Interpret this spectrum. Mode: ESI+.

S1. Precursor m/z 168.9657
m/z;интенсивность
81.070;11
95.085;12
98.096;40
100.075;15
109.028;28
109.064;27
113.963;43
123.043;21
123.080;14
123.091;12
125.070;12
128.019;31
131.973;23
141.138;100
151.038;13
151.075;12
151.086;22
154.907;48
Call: No confident match or formula. tR 39 s.

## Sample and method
Source given for the study: environmental samples
Instrument: Q Exactive
Study design: Non-targeted LC-MS/MS of dissolved organic matter extracted from Amazon rain-forest soil water. Samples appear to be taken at several sites, replicate plots and depths or times, alongside blanks and QC runs.
Extract: solid phase extraction (PPL), methanol
Setting: Amazon rain-forest soil
Method: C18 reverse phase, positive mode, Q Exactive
Material: soil dissolved organic matter
Project: Soil DOM
